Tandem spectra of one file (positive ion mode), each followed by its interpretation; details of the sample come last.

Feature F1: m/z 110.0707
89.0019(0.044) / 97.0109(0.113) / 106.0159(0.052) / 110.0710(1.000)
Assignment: Ion formula C5H8N3+; adduct and structure open. This scan alone may not settle the call. It comes off at 14.5 min.

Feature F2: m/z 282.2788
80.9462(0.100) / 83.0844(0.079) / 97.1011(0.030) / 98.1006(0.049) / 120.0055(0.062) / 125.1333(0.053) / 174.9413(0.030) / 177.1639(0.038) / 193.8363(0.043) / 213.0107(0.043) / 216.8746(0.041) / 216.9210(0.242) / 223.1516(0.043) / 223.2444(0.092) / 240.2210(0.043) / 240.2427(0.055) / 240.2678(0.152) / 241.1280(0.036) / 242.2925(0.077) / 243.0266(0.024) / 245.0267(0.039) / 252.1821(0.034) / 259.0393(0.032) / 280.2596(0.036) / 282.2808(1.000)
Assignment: Neutral losses: C2H2O to 240.2678. Small ions: 97.1011 C7H13+. Formula: undetermined. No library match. It comes off at 14.5 min.

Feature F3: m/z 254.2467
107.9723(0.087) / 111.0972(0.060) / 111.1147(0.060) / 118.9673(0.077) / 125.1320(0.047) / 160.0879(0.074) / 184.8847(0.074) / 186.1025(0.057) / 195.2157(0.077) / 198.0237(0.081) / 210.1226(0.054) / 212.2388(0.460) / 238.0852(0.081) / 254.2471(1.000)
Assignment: Tentative composition C16H32NO+. This scan alone may not settle the call. It comes off at 14.5 min.

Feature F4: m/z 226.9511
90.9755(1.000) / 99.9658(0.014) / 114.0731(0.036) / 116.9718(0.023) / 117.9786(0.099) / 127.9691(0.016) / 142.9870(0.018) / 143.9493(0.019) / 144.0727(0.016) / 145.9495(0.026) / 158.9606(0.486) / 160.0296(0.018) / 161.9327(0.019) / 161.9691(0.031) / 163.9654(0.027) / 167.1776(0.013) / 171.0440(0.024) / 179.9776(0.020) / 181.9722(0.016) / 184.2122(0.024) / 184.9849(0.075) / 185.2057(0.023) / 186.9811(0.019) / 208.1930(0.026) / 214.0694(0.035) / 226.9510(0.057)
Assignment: Likely inorganic or metal-containing ion. It comes off at 14.5 min.

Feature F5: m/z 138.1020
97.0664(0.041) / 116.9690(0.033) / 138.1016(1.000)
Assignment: Ion formula C7H12N3+; adduct and structure open. This scan alone may not settle the call. It comes off at 14.5 min.

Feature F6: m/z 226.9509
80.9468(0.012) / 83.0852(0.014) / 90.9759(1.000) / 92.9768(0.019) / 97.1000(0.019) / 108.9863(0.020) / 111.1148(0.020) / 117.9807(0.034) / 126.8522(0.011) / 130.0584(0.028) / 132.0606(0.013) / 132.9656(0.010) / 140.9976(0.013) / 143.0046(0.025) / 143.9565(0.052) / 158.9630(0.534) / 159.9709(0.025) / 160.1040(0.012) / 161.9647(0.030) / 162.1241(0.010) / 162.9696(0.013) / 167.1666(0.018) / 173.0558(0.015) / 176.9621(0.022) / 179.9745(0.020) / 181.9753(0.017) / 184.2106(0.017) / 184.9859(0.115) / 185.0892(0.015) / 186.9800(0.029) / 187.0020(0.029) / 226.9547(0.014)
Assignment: Likely inorganic or metal-containing ion. It comes off at 14.5 min.

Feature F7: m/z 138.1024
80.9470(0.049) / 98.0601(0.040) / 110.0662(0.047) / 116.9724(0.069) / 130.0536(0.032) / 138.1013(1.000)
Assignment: C7H12N3+; most likely C7H11N3 as [M+H]+. No structure assigned. It comes off at 14.5 min.

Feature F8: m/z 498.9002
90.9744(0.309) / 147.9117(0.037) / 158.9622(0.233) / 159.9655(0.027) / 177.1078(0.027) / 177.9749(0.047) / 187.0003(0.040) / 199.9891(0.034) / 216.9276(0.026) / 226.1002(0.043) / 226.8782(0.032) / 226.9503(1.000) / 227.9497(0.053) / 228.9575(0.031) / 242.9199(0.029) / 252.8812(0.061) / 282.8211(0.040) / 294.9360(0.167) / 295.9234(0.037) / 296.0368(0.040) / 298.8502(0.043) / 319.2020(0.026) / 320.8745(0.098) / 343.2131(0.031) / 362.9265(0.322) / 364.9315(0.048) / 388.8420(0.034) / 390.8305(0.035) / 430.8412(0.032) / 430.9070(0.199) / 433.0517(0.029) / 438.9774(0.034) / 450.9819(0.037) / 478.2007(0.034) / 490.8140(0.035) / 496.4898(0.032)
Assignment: Likely inorganic or metal-containing ion. It comes off at 14.5 min.

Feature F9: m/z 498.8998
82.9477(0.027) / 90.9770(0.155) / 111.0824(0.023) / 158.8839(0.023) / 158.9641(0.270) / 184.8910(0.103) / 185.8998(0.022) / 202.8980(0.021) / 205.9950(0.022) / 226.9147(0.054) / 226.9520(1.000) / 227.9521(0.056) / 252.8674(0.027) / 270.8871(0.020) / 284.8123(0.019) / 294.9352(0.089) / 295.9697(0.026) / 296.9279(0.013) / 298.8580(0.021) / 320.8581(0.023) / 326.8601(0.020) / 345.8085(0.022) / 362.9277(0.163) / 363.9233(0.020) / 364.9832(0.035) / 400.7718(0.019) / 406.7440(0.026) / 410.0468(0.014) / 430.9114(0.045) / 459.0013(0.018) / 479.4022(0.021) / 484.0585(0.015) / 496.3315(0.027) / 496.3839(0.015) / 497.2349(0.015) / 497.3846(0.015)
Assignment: Likely inorganic or metal-containing ion. It comes off at 14.5 min.

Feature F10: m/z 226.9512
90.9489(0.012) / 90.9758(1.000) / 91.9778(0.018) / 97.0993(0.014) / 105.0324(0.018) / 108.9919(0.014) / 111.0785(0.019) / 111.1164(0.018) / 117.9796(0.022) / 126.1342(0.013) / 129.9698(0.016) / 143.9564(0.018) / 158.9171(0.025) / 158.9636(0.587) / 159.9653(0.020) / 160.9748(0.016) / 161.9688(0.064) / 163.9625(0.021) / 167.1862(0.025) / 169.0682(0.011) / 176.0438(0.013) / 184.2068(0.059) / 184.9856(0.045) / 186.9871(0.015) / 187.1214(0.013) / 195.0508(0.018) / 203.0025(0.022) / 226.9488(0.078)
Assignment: Likely inorganic or metal-containing ion. It comes off at 14.6 min.

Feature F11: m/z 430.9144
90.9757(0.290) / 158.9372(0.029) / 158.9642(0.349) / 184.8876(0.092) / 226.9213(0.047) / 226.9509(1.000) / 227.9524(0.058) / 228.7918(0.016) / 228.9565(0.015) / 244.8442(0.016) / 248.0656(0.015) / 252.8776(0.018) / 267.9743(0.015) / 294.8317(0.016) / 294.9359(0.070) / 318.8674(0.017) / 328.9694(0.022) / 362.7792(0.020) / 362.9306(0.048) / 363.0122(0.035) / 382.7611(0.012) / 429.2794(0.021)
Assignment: Likely inorganic or metal-containing ion. It comes off at 14.6 min.

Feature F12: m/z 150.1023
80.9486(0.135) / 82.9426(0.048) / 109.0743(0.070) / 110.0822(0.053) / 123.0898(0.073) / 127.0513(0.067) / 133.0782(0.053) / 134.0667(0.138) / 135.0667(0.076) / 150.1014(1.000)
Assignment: Tentative composition C8H12N3+. It comes off at 14.6 min.

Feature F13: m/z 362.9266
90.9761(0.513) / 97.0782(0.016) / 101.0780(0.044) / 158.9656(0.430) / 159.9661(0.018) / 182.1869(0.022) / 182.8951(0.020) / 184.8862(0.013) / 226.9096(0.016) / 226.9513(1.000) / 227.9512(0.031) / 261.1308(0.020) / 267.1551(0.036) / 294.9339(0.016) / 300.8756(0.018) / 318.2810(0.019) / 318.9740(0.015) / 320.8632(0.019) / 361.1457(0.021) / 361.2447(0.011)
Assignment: Likely inorganic or metal-containing ion. It comes off at 14.6 min.

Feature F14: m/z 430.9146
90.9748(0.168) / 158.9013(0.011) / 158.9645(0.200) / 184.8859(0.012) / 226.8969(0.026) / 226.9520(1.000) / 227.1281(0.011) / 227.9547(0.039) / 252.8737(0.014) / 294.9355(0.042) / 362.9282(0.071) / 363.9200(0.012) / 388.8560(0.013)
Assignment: Likely inorganic or metal-containing ion. It comes off at 14.6 min.

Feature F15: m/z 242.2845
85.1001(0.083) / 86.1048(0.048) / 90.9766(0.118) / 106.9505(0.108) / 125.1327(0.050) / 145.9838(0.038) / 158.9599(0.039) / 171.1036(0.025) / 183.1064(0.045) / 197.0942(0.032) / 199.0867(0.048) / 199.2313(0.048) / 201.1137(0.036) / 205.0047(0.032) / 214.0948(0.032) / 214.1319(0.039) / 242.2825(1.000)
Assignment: Ion formula C16H36N+; adduct and structure open. This scan alone may not settle the call. It comes off at 14.6 min.

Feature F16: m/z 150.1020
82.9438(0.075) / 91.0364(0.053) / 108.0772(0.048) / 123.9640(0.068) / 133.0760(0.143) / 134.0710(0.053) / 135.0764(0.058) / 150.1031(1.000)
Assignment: Ion formula C8H12N3+; adduct and structure open. This scan alone may not settle the call. It comes off at 14.6 min.

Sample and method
Sample origin: Citrus sinensis
MS platform: maXis 4G
Preparation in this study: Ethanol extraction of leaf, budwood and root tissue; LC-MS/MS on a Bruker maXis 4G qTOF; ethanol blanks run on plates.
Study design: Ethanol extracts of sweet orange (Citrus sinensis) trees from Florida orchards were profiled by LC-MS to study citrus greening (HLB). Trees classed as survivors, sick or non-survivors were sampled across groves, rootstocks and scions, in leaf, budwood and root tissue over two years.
Strain: Ruby Red scion
Setting: orchard grove
Material: Leaf
Genotype: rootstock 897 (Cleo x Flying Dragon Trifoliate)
Extract: ethanol
Disease rating: 2.5
Project: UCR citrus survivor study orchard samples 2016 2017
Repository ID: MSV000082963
